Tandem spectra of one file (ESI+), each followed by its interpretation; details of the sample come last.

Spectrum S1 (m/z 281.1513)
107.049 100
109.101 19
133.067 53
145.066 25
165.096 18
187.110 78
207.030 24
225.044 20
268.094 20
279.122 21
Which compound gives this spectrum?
Best ion formula, uncertain: C19H21O2+. This scan alone may not settle the call. Some main peaks are unassigned, so the spectrum may be mixed. tR 3.2 min.

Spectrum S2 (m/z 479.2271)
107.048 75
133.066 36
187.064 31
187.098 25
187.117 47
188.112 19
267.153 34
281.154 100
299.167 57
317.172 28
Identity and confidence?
Best ion formula, uncertain: C25H35O9+. This scan alone may not settle the call. tR 3.2 min.
Peak formulas, by exact mass: 107.048 = C7H7O+ | 133.066 = C9H9O+ | 187.098 = C9H15O4+ | 281.154 = C19H21O2+ | 299.167 = C19H23O3+ | 317.172 = C19H25O4+
Candidates for C25H34O9 [M+H]+, with the chance of each: OCC1OC(OC(CCc2ccc(O)cc2)CC(O)CCc2ccc(O)cc2)C(O)C(O)C1O, p=0.24 | OCC1OC(OC(CCc2ccc(O)cc2)C(O)CCCc2ccc(O)cc2)C(O)C(O)C1O, p=0.04 | not listed, p=0.72

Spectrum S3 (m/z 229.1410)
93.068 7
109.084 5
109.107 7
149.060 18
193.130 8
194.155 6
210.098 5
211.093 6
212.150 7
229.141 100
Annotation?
Composition C10H22NaO4+; not identified further. This ion alone may not settle the call. tR 3.2 min.

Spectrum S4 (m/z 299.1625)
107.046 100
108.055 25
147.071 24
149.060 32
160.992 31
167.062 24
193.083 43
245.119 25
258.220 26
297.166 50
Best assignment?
Composition C19H23O3+; not identified further. This scan alone may not settle the call. Some main peaks are unassigned, so the spectrum may be mixed. tR 3.2 min.

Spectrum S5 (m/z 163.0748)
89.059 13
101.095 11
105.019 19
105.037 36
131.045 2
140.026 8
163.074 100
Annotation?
Composition C10H11O2+; not identified further. This scan alone may not settle the call. tR 3.2 min.

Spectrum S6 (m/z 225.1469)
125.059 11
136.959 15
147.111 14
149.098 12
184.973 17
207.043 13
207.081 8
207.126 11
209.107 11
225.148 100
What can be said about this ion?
Best ion formula, uncertain: C13H21O3+. This scan alone may not settle the call. tR 3.2 min.

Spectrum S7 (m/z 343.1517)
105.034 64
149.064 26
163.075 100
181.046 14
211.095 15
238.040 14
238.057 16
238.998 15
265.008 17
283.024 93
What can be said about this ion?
Likely Di(propylene glycol) dibenzoate, CC(COCC(C)OC(=O)c1ccccc1)OC(=O)c1ccccc1 or a close isomer (C20H22O5, [M+H]+). Some main peaks are unassigned, so the spectrum may be mixed. tR 3.3 min.

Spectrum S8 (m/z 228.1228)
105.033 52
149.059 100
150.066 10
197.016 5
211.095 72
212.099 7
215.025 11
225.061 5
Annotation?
[M+NH4]+ of C11H14O4, probably 2-(2-Hydroxyethoxy)ethyl benzoate, O=C(OCCOCCO)c1ccccc1. Likely class: Benzene and substituted derivatives. This scan alone may not settle the call. tR 3.3 min.
Peak formulas, by exact mass: 105.033 = C7H5O+ benzoyl | 149.059 = C9H9O2+ (piece *CCOC(=O)c1ccccc1) | 211.095 = C11H15O4+
Candidates for C11H14O4 [M+NH4]+, with the chance of each: 2-(2-Hydroxyethoxy)ethyl benzoate, O=C(OCCOCCO)c1ccccc1, p=0.71 | not listed, p=0.29

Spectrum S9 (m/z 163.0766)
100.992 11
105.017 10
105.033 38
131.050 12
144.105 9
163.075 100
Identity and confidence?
Best ion formula, uncertain: C10H11O2+. This scan alone may not settle the call. tR 3.3 min.
Peak formulas, by exact mass: 105.033 = C7H5O+ | 131.050 = C9H7O+ | 163.075 = C10H11O2+ (precursor)
Candidates for C10H10O2 [M+H]+, with the chance of each: Benzoylacetone, CC(=O)CC(=O)c1ccccc1, p=0.18 | Allyl benzoate, C=CCOC(=O)c1ccccc1, p=0.09 | [6-(2-methoxyethenyl)cyclohexa-2,4-dien-1-ylidene]methanone, COC=CC1C=CC=CC1=C=O, p=0.06 | not listed, p=0.67

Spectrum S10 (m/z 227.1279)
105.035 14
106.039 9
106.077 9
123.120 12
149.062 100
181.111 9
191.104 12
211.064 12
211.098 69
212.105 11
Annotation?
Best ion formula, uncertain: C12H19O4+. This scan alone may not settle the call. tR 3.4 min.

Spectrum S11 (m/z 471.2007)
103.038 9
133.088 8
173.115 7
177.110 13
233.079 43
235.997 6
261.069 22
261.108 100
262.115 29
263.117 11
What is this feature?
C24H32NaO8+; most likely C24H32O8 as [M+Na]+. No structure assigned. This scan alone may not settle the call. tR 3.4 min.
Peak formulas, by exact mass: 103.038 = C4H7O3+ | 133.088 = C6H13O3+ | 261.108 = C13H18NaO4+

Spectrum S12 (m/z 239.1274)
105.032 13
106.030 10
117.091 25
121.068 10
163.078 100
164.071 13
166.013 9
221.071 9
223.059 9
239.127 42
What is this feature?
Composition C13H19O4+; not identified further. This scan alone may not settle the call. Some main peaks are unassigned, so the spectrum may be mixed. tR 3.4 min.

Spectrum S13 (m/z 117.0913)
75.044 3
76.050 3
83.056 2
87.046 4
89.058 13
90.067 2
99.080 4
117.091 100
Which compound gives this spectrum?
Composition C6H13O2+; not identified further. This scan alone may not settle the call. tR 3.4 min.

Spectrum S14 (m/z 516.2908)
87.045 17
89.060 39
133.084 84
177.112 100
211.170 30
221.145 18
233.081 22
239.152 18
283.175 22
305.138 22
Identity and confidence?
By mass alone: 89.060 C4H9O2+, 87.045 C4H7O2+. Possible markers: 89.060 (polyethylene glycol unit). tR 3.5 min.

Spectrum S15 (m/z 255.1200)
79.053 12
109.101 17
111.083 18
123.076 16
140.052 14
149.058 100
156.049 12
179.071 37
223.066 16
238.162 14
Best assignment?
Best ion formula, uncertain: C13H19O5+. This scan alone may not settle the call. Some main peaks are unassigned, so the spectrum may be mixed. tR 3.5 min.

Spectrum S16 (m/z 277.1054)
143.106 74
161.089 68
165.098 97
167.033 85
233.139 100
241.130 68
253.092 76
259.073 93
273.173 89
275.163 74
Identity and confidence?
Precursor loses HCl to 241.130. tR 3.5 min.

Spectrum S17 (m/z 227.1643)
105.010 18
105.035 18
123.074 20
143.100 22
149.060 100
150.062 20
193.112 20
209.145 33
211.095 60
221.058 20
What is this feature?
Best ion formula, uncertain: C13H23O3+. This scan alone may not settle the call. Some main peaks are unassigned, so the spectrum may be mixed. tR 3.5 min.

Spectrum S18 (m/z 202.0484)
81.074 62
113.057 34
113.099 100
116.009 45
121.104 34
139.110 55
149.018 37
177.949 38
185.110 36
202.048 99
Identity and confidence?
Unassigned. tR 3.5 min.

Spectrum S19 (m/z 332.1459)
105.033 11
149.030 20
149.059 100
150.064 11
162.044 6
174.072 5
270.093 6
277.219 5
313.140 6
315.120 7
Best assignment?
Composition C18H22NO5+; not identified further. This scan alone may not settle the call. tR 3.5 min.
Peak formulas, by exact mass: 105.033 = C7H5O+ | 149.059 = C9H9O2+ | 315.120 = C18H19O5+

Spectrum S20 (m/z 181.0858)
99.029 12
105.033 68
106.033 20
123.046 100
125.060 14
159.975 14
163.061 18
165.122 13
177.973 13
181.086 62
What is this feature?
Composition C10H13O3+; not identified further. This scan alone may not settle the call. tR 3.5 min.

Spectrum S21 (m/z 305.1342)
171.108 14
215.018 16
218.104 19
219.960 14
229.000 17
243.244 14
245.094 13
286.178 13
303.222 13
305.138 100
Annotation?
Best ion formula, uncertain: C15H22NaO5+. This ion alone may not settle the call. Some main peaks are unassigned, so the spectrum may be mixed. tR 3.5 min.

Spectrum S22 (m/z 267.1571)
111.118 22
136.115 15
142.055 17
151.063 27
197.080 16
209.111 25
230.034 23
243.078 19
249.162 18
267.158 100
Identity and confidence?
Best ion formula, uncertain: C15H23O4+. This scan alone may not settle the call. tR 3.6 min.

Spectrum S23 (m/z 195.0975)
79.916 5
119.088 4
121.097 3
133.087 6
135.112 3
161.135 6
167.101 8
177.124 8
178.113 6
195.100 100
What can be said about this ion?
Best ion formula, uncertain: C9H16NaO3+. This ion alone may not settle the call. tR 3.6 min.

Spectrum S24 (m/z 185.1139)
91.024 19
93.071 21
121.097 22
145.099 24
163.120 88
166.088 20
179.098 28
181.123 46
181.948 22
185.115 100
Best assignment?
Precursor loses CH2O2 + H2O to 121.097. tR 3.6 min.

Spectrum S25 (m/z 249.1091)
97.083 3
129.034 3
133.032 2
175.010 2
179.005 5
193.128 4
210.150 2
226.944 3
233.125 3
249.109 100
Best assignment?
Best ion formula, uncertain: C12H18NaO4+. This ion alone may not settle the call. tR 3.7 min.

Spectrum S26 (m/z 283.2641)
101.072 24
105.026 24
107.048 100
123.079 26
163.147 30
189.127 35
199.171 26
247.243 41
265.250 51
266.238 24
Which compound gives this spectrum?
Best ion formula, uncertain: C18H35O2+. tR 3.7 min.

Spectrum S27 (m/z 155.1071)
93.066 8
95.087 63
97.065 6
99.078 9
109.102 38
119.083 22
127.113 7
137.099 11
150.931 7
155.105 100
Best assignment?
C9H15O2+; most likely C9H14O2 as [M+H]+. No structure assigned. This scan alone may not settle the call. tR 3.7 min.
Peak formulas, by exact mass: 95.087 = C7H11+ | 97.065 = C6H9O+ | 109.102 = C8H13+ | 127.113 = C8H15O+ | 155.105 = C9H15O2+ (precursor)
Candidates for C9H14O2 [M+H]+, with the chance of each: Octahydrocoumarin, trans-(-)-, O=C1CCC2CCCCC2O1, p=0.30 | 5-pent-1-enyloxolan-2-one, CCCC=CC1CCC(=O)O1, p=0.16 | 5-(3-methylbut-1-enyl)oxolan-2-one, CC(C)C=CC1CCC(=O)O1, p=0.04 | 5-(2,2-dimethylcyclopropyl)oxolan-2-one, CC1(C)CC1C1CCC(=O)O1, p=0.03 | not listed, p=0.47

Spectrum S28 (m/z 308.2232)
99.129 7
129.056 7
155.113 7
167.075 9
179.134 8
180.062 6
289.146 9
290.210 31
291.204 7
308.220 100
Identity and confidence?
Best ion formula, uncertain: C18H30NO3+. tR 3.7 min.

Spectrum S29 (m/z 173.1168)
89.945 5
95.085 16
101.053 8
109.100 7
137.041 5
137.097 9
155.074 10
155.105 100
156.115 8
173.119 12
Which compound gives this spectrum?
C9H17O3+; most likely C9H16O3 as [M+H]+. No structure assigned. This scan alone may not settle the call. tR 3.7 min.
Peak formulas, by exact mass: 95.085 = C7H11+ | 109.100 = C8H13+ | 137.097 = C9H13O+ | 155.105 = C9H15O2+ | 173.119 = C9H17O3+ (precursor)
Candidates for C9H16O3 [M+H]+, with the chance of each: Hexacyclonate, O=C(O)CC1(CO)CCCCC1, p=0.22 | 6-(2-hydroxybutyl)oxan-2-one, CCC(O)CC1CCCC(=O)O1, p=0.08 | FA 9:1+1O, O=CCCCCCCCC(=O)O, p=0.07 | 8-oxo-nonanoic acid, CC(=O)CCCCCCC(=O)O, p=0.06 | not listed, p=0.57

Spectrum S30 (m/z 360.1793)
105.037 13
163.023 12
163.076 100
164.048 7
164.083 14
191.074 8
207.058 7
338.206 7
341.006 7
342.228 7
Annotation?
Best ion formula, uncertain: C20H26NO5+. tR 3.8 min.
Peak formulas, by exact mass: 163.076 = C10H11O2+

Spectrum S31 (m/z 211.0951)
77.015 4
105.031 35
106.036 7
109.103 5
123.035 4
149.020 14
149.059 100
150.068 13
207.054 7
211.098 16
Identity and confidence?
[M+H]+ of C11H14O4, probably 2-(2-Hydroxyethoxy)ethyl benzoate, O=C(OCCOCCO)c1ccccc1. This scan alone may not settle the call. tR 3.8 min.
Peak formulas, by exact mass: 109.103 = C8H13+ | 149.059 = C9H9O2+ (piece *CCOC(=O)c1ccccc1) | 211.098 = C11H15O4+ (precursor)
Candidates for C11H14O4 [M+H]+, with the chance of each: 2-(2-Hydroxyethoxy)ethyl benzoate, O=C(OCCOCCO)c1ccccc1, p=0.77 | not listed, p=0.23

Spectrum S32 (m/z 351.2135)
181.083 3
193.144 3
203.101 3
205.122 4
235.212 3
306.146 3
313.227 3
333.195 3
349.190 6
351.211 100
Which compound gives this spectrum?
Best ion formula, uncertain: C18H32NaO5+. This scan alone may not settle the call. tR 3.8 min.

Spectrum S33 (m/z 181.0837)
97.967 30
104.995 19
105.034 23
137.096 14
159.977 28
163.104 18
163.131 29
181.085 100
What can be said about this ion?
Best ion formula, uncertain: C10H13O3+. This scan alone may not settle the call. tR 3.8 min.

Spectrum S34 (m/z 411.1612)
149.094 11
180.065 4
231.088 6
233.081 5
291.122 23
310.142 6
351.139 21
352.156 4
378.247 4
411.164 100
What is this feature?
Best ion formula, uncertain: C18H28NaO9+. tR 3.9 min.
Peak formulas, by exact mass: 149.094 = C8H14NaO+ | 231.088 = C10H15O6+ | 233.081 = C11H14NaO4+ | 351.139 = C16H24NaO7+ | 411.164 = C18H28NaO9+ (precursor)

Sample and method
Species: Homo sapiens
Mass spectrometer: maXis
Treatment: decomposition of donor body outdoors
Material: skin swab
Extract: 80% methanol
Method: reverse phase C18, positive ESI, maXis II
Clinical group: deceased
Study: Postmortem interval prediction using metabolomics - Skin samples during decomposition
